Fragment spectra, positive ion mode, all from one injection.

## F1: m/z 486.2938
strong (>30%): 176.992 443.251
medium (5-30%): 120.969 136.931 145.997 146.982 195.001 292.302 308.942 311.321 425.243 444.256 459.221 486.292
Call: Tentatively the lipid LPE O-18:2 (C23H46NO6P, [M+Na]+). It comes off at 6.4 min.
Assigned peaks: m/z 486.292 C23H46NNaO6P+ precursor; m/z 443.251 C21H41NaO6P+ (loss of C2H5N); m/z 425.243 C21H39NaO5P+ (loss of C2H7NO); m/z 176.992 C3H7NaO5P+; m/z 146.982 C2H5NaO4P+; m/z 145.997 C2H6NNaO3P+; m/z 120.969 C2H2O4P+

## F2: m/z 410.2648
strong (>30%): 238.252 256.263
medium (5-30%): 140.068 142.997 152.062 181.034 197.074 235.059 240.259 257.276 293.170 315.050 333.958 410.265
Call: Tentatively the lipid LPE O-14:1 (C19H40NO6P, [M+H]+). A better scan would help confirm this. It comes off at 5.2 min.
Assigned peaks: m/z 410.265 C19H41NO6P+ precursor; m/z 256.263 C16H34NO+ (loss of C3H7O5P); m/z 238.252 C16H32N+ (loss of C3H9O6P)

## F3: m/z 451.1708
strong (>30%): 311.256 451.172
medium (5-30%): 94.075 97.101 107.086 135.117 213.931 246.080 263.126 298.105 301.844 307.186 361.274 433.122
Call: Tentative composition C24H28NaO7+. This ion alone may not settle the call. It comes off at 5.4 min.

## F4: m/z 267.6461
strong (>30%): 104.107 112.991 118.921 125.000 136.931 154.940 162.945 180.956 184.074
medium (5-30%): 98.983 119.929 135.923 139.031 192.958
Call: Not annotated. It comes off at 5.9 min.

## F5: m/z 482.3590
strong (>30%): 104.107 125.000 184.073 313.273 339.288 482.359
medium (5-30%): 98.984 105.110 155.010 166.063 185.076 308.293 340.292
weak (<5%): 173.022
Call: Probably LPC O-16:0, C24H52NO6P, as [M+H]+. It comes off at 6.1 min.
Assigned peaks: m/z 482.359 C24H53NO6P+ precursor; m/z 339.288 C21H39O3+ (loss of C3H14NO3P); m/z 313.273 C19H37O3+ (loss of C5H16NO3P); m/z 184.073 C5H15NO4P+; m/z 173.022 C3H10O6P+; m/z 166.063 C5H13NO3P+; m/z 155.010 C3H8O5P+; m/z 125.000 C2H6O4P+; m/z 104.107 C5H14NO+; m/z 98.984 H4O4P+

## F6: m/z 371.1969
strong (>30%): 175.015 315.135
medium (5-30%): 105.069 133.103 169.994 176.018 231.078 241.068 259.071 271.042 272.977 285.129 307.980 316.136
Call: Tentative composition C21H27N2O4+. A better scan would help confirm this. It comes off at 5.5 min.

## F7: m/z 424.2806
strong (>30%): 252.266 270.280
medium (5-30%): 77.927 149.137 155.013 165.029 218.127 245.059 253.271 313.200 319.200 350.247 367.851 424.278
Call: Tentative composition C20H43NO6P+. It comes off at 5.7 min.

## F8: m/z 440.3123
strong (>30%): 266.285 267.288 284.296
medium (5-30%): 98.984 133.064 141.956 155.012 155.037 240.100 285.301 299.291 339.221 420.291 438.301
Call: Tentative composition C21H47NO6P+. It comes off at 6.0 min.

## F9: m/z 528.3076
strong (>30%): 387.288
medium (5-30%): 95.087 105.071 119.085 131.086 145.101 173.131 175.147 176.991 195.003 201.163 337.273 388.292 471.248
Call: Tentative composition C27H47NO7P+. Likely class: Glycerophospholipids. It comes off at 5.8 min.
Assigned peaks: m/z 471.248 C24H40O7P+ (loss of C3H7N); m/z 387.288 C25H39O3+ (loss of C2H8NO4P); m/z 337.273 C21H37O3+ (loss of C6H10NO4P); m/z 201.163 C15H21+; m/z 145.101 C11H13+; m/z 131.086 C10H11+; m/z 119.085 C9H11+; m/z 105.071 C8H9+

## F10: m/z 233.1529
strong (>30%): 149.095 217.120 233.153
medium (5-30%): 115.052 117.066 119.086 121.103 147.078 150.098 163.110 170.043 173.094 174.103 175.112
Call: Tentative composition C15H21O2+. It comes off at 5.1 min.

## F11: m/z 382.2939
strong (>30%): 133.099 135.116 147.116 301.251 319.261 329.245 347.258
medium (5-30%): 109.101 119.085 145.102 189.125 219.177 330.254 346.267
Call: The ion is C22H40NO4+. It comes off at 5.2 min.

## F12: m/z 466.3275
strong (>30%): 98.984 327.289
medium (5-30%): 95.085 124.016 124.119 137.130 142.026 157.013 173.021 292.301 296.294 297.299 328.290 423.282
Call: Likely formula C23H48NO6P ([M+H]+, ion C23H49NO6P+). It comes off at 6.3 min.
Assigned peaks: m/z 327.289 C20H39O3+ (loss of C3H10NO3P); m/z 296.294 C19H38NO+ (loss of C4H11O5P); m/z 292.301 C20H38N+ (loss of C3H11O6P); m/z 173.021 C3H10O6P+; m/z 142.026 C2H9NO4P+; m/z 124.016 C2H7NO3P+; m/z 98.984 H4O4P+; m/z 95.085 C7H11+

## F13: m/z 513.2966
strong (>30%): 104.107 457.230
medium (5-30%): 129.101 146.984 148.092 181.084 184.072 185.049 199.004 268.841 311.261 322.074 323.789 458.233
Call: Fragments with one fitting formula: 104.107 C5H14NO+. Commonly read as 104.107 (choline), though other structures fit. It comes off at 5.3 min.

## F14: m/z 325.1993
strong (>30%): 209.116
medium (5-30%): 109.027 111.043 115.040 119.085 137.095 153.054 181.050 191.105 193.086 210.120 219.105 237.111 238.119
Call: Tentative composition C18H29O5+. A better scan would help confirm this. It comes off at 5.6 min.

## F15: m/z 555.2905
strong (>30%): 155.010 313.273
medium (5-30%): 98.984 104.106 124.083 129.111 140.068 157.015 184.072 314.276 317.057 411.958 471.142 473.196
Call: Tentative composition C30H44NaO8+. It comes off at 5.6 min.
Assigned peaks: m/z 313.273 C19H37O3+; m/z 184.072 C9H12O4+•

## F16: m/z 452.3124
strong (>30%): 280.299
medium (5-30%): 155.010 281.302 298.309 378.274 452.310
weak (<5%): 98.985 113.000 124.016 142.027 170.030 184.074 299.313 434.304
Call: Probably LPE O-17:1, C22H46NO6P, as [M+H]+. It comes off at 6.4 min.
Assigned peaks: m/z 452.310 C22H47NO6P+ precursor; m/z 378.274 C19H41NO4P+ (loss of C3H6O2); m/z 298.309 C19H40NO+ (loss of C3H7O5P); m/z 280.299 C19H38N+ (loss of C3H9O6P); m/z 184.074 C5H15NO4P+; m/z 155.010 C3H8O5P+; m/z 98.985 H4O4P+

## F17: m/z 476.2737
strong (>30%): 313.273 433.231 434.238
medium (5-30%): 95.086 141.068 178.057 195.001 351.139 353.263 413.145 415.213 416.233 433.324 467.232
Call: Tentatively the lipid LPE 16:0 (C21H44NO7P, [M+Na]+). It comes off at 5.9 min.
Assigned peaks: m/z 433.231 C19H39NaO7P+ (loss of C2H5N); m/z 313.273 C19H37O3+ (loss of C2H7NNaO4P); m/z 95.086 C7H11+

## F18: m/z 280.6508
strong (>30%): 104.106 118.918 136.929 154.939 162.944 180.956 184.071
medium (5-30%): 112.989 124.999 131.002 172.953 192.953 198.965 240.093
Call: Reads as inorganic or metal-containing ion. It comes off at 6.2 min.

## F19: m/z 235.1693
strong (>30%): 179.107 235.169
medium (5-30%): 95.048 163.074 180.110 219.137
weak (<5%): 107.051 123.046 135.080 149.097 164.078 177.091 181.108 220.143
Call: Likely formula C15H22O2 ([M+H]+, ion C15H23O2+). A better scan would help confirm this. It comes off at 6.0 min.
Assigned peaks: m/z 235.169 C15H23O2+ precursor; m/z 219.137 C14H19O2+ (loss of CH4); m/z 179.107 C11H15O2+ (loss of C4H8); m/z 177.091 C11H13O2+ (loss of C4H10); m/z 135.080 C9H11O+ (loss of C6H12O)
Possible structures for C15H22O2 [M+H]+ (probability): CCc1ccc(C(=O)OC(CC)C(C)C)cc1 (12%); something else (88%)

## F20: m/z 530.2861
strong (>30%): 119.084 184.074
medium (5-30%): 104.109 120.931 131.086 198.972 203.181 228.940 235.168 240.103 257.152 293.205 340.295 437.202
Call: Tentative composition C26H45NO8P+. It comes off at 6.0 min.

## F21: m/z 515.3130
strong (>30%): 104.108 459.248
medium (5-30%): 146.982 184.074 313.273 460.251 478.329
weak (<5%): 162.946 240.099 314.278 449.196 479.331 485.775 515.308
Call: Tentative composition C26H47N2O6S+. This ion alone may not settle the call. It comes off at 5.9 min.

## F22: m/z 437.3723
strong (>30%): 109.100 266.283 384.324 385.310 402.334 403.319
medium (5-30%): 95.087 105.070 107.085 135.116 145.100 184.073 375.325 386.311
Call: Ranked ion formulas (unconfirmed): C26H49N2O3+ 0.63. Top candidate: [M+H]+ of C26H48N2O3. If C26H49N2O3+: assigned ions: 384.324 C26H42NO+, 375.325 C25H43O2+, 266.283 C18H36N+, 135.116 C10H15+, 109.100 C8H13+, 107.085 C8H11+, 105.070 C8H9+. It comes off at 6.2 min.

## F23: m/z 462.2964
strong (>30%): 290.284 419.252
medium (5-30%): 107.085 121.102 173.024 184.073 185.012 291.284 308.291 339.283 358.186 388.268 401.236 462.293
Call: Tentative composition C23H45NO6P+. Likely class: Glycerophospholipids. It comes off at 6.0 min.
Assigned peaks: m/z 462.293 C23H45NO6P+ precursor; m/z 290.284 C20H36N+ (loss of C3H9O6P); m/z 184.073 C5H15NO4P+; m/z 121.102 C9H13+; m/z 107.085 C8H11+

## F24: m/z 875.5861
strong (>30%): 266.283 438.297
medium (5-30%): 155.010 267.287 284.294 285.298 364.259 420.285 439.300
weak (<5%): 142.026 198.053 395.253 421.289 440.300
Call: Tentative composition C42H89N2O12P2+. It comes off at 6.1 min.
Assigned peaks: m/z 438.297 C21H45NO6P+; m/z 420.285 C21H43NO5P+; m/z 364.259 C18H39NO4P+; m/z 284.294 C18H38NO+; m/z 266.283 C18H36N+; m/z 155.010 C3H8O5P+

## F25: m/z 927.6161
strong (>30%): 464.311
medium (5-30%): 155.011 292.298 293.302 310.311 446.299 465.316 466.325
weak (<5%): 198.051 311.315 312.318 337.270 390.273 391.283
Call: Tentative composition C46H93N2O12P2+. It comes off at 6.4 min.
Assigned peaks: m/z 464.311 C23H47NO6P+; m/z 310.311 C20H40NO+; m/z 292.298 C20H38N+; m/z 155.011 C3H8O5P+

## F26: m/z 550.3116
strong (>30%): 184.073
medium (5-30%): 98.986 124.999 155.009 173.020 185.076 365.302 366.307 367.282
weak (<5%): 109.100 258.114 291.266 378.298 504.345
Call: Tentatively the lipid LPS 20:2 (C26H48NO9P, [M+H]+). It comes off at 6.3 min.
Assigned peaks: m/z 367.282 C22H39O4+ (loss of C4H10NO5P); m/z 258.114 C15H16NO3+; m/z 184.073 C5H15NO4P+; m/z 173.020 C3H10O6P+; m/z 124.999 C2H6O4P+; m/z 109.100 C8H13+

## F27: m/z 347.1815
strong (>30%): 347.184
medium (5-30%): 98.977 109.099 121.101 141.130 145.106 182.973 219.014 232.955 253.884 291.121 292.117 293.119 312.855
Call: Tentative composition C18H28NaO5+. This ion alone may not settle the call. It comes off at 5.5 min.

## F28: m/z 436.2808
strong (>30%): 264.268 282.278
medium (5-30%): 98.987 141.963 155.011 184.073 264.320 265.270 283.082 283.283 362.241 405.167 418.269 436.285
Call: Tentative composition C21H43NO6P+. It comes off at 5.6 min.
Assigned peaks: m/z 436.285 C21H43NO6P+ precursor; m/z 418.269 C21H41NO5P+ (loss of H2O); m/z 282.278 C18H36NO+ (loss of C3H7O5P); m/z 264.268 C18H34N+ (loss of C3H9O6P); m/z 184.073 C5H15NO4P+

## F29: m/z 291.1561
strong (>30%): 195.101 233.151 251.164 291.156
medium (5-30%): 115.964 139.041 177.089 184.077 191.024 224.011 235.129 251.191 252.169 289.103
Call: Tentative composition C15H24NaO4+. It comes off at 5.0 min.

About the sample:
Organism or sample type: Homo sapiens
Acquired on: maXis
Study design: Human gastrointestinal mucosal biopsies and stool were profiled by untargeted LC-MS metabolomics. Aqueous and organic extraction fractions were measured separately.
Method: organic extract, maXis
Material: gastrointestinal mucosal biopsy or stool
Dataset: Human dataset
